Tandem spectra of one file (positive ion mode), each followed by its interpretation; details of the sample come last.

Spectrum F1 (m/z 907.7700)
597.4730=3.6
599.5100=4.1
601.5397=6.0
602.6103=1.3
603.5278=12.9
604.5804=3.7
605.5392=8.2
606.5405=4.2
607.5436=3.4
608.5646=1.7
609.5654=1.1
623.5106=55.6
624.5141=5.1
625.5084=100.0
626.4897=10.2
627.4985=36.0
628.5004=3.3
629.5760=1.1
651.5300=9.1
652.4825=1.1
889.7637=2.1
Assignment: Ion formula C57H104NaO6+; adduct and structure open. A better scan would help confirm this. Much of the strong signal is not assigned to this ion. RT 28.1 min.

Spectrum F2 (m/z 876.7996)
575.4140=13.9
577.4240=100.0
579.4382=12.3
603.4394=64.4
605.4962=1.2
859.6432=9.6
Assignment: Ion formula C55H106NO6+; adduct and structure open. A better scan would help confirm this. Much of the strong signal is not assigned to this ion. RT 28.2 min.

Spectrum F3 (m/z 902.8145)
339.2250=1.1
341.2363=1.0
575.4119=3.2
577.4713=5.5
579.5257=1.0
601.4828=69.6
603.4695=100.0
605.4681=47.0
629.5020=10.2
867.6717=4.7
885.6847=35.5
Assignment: Ion formula probably C57H108NO6+. Much of the strong signal is not assigned to this ion. RT 28.2 min.

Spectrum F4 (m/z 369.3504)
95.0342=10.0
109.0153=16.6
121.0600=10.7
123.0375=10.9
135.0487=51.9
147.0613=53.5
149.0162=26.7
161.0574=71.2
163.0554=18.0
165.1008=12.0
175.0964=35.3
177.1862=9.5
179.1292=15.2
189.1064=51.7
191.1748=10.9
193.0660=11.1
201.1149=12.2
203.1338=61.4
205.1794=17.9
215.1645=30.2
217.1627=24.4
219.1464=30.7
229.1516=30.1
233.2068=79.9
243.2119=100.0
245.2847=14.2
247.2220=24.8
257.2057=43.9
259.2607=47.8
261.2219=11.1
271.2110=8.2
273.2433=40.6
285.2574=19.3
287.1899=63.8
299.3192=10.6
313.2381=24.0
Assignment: Ion formula probably C27H45+. A better scan would help confirm this. Much of the strong signal is not assigned to this ion. RT 28.2 min.

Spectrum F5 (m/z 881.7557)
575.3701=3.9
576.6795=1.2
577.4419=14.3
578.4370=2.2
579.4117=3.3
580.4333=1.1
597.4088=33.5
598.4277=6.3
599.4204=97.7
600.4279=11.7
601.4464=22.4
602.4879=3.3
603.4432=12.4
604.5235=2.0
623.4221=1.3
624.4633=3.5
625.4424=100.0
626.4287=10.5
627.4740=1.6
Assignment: Ion formula C55H102NaO6+; adduct and structure open. A better scan would help confirm this. Much of the strong signal is not assigned to this ion. RT 28.2 min.

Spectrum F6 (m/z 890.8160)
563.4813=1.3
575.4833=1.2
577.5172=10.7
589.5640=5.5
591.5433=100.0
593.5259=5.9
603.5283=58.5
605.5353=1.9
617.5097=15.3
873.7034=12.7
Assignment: Ion formula C56H108NO6+; adduct and structure open. RT 28.2 min.

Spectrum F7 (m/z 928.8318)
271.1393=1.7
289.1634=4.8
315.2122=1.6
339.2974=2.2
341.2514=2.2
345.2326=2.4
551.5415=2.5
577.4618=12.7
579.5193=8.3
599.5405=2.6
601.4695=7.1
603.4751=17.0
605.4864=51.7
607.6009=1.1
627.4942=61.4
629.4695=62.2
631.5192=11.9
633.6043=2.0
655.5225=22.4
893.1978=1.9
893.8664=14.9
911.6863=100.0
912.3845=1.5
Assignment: Ion formula probably C59H110NO6+. Much of the strong signal is not assigned to this ion. RT 28.3 min.

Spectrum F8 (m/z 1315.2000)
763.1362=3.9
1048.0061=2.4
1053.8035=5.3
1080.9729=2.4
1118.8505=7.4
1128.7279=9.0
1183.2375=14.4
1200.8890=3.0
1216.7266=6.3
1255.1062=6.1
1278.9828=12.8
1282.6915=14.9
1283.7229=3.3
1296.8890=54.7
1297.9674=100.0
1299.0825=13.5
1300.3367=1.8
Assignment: Ion formula C90H156NO4+; adduct and structure open. This ion alone may not settle the call. Much of the strong signal is not assigned to this ion. RT 28.3 min.

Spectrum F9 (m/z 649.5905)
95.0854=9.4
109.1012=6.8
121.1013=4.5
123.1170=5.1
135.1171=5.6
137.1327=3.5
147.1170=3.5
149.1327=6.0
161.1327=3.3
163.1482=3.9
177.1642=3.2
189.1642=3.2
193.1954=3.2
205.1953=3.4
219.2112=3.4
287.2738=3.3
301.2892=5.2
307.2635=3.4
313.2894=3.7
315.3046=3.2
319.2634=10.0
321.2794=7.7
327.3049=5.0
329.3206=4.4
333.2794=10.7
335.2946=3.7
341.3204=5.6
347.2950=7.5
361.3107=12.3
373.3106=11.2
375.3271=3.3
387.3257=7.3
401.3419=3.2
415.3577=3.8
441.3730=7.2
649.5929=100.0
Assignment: Tentatively the lipid CE 18:2 (C45H76O2, [M+H]+). RT 28.4 min.
Peaks: 95.0854 = C7H11+ | 109.1012 = C8H13+ | 121.1013 = C9H13+ | 123.1170 = C9H15+ | 135.1171 = C10H15+ | 137.1327 = C10H17+ | 147.1170 = C11H15+ | 149.1327 = C11H17+ | 161.1327 = C12H17+ | 163.1482 = C12H19+ | 177.1642 = C13H21+ | 189.1642 = C14H21+ | 193.1954 = C14H25+ | 205.1953 = C15H25+ | 219.2112 = C16H27+ | 287.2738 = C21H35+ | 301.2892 = C22H37+ | 307.2635 = C20H35O2+ | 313.2894 = C23H37+ | 315.3046 = C23H39+ | 319.2634 = C21H35O2+ | 321.2794 = C21H37O2+ | 327.3049 = C24H39+ | 329.3206 = C24H41+ | 333.2794 = C22H37O2+ | 335.2946 = C22H39O2+ | 341.3204 = C25H41+ | 347.2950 = C23H39O2+ | 361.3107 = C24H41O2+ | 373.3106 = C25H41O2+ | 375.3271 = C25H43O2+ | 387.3257 = C26H43O2+ | 401.3419 = C27H45O2+ | 415.3577 = C28H47O2+ | 441.3730 = C30H49O2+ | 649.5929 = precursor

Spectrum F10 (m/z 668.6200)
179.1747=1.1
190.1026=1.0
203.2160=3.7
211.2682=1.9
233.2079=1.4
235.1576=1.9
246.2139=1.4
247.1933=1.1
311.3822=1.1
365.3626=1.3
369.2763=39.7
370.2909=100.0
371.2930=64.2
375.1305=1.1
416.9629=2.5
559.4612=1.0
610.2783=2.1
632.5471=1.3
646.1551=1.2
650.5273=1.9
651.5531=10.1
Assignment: Ion formula probably C41H82NO5+. A better scan would help confirm this. Much of the strong signal is not assigned to this ion. RT 28.4 min.

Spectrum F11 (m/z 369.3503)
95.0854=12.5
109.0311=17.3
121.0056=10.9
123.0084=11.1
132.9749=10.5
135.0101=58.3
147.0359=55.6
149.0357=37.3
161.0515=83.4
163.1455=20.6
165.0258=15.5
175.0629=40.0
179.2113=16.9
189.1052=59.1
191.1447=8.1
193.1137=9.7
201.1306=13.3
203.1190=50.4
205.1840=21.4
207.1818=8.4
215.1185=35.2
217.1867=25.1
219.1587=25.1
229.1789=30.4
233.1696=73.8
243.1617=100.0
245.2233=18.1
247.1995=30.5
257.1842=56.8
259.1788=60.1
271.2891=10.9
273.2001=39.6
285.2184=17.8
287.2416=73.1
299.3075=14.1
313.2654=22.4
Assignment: Ion formula C27H45+; adduct and structure open. A better scan would help confirm this. Much of the strong signal is not assigned to this ion. RT 28.5 min.

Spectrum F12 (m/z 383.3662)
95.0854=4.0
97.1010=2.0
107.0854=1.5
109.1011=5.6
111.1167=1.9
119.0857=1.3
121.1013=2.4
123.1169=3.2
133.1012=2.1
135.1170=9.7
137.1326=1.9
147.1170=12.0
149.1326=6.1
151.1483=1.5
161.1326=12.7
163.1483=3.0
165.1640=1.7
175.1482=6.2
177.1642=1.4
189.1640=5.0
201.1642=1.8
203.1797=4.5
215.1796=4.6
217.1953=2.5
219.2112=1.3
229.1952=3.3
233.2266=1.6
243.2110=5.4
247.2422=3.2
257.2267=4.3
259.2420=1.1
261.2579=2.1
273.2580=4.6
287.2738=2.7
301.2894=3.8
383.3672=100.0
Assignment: Ion formula C28H47+; adduct and structure open. RT 28.6 min.
Chance of each structure: Campesterol, CC(C)C(C)CCC(C)C1CCC2C3CC=C4CC(O)CCC4(C)C3CCC12C as [M+H-H2O]+, p=0.30 | 6alpha-hydroxycampestanol, CC(C)C(C)CCC(C)C1CCC2C3CC(O)C4CC(O)CCC4(C)C3CCC12C as [M+H-2H2O]+, p=0.04 | other, p=0.66
Peaks: 95.0854 = C7H11+ | 97.1010 = C7H13+ | 107.0854 = C8H11+ | 109.1011 = C8H13+ | 111.1167 = C8H15+ | 119.0857 = C9H11+ | 121.1013 = C9H13+ | 123.1169 = C9H15+ | 133.1012 = C10H13+ | 135.1170 = C10H15+ | 137.1326 = C10H17+ | 147.1170 = C11H15+ | 149.1326 = C11H17+ | 151.1483 = C11H19+ | 161.1326 = C12H17+ | 163.1483 = C12H19+ | 165.1640 = C12H21+ | 175.1482 = C13H19+ | 177.1642 = C13H21+ | 189.1640 = C14H21+ | 201.1642 = C15H21+ | 203.1797 = C15H23+ | 215.1796 = C16H23+ | 217.1953 = C16H25+ | 219.2112 = C16H27+ | 229.1952 = C17H25+ | 233.2266 = C17H29+ | 243.2110 = C18H27+ | 247.2422 = C18H31+ | 257.2267 = C19H29+ | 259.2420 = C19H31+ | 261.2579 = C19H33+ | 273.2580 = C20H33+ | 287.2738 = C21H35+ loss of C7H12 | 301.2894 = C22H37+ loss of C6H10 | 383.3672 = precursor

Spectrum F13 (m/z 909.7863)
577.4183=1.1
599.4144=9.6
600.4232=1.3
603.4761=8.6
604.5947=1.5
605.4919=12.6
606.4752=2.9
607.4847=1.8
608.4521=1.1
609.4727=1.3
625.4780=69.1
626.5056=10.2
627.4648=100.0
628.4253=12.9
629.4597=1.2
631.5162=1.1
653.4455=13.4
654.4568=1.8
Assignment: Ion formula C57H106NaO6+; adduct and structure open. A better scan would help confirm this. RT 28.6 min.

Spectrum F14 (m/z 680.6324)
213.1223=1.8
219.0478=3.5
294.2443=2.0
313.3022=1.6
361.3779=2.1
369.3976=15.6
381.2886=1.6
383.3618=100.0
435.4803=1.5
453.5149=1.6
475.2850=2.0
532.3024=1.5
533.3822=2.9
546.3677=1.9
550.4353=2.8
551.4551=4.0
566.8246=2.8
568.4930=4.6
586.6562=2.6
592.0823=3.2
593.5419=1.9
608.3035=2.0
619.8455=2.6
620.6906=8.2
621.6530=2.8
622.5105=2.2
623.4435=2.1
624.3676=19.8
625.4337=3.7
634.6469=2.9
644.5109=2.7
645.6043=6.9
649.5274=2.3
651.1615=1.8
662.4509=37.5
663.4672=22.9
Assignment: Ion formula probably C46H82NO2+. Much of the strong signal is not assigned to this ion. RT 28.6 min.

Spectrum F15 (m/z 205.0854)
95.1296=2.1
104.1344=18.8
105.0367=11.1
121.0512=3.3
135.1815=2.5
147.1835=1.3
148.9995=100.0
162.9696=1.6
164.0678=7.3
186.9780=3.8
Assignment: Ion formula C12H13O3+; adduct and structure open. A better scan would help confirm this. Much of the strong signal is not assigned to this ion. RT 28.7 min.

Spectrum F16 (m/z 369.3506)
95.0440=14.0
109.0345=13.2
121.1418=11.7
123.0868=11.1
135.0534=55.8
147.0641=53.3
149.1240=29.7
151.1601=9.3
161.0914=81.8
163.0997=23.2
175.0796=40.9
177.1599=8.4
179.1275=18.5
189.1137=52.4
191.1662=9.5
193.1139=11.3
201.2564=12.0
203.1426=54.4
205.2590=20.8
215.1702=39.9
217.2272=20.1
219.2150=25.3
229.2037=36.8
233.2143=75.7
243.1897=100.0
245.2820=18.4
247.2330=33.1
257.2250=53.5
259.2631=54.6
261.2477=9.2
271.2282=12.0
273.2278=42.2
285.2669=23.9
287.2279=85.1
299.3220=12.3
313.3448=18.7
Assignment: Ion formula C27H45+; adduct and structure open. A better scan would help confirm this. Much of the strong signal is not assigned to this ion. RT 28.7 min.

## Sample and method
Species: Homo sapiens
MS platform: LTQ Velos ETD
Material: blood plasma
Method: LC-MS/MS lipidomics, positive mode
Clinical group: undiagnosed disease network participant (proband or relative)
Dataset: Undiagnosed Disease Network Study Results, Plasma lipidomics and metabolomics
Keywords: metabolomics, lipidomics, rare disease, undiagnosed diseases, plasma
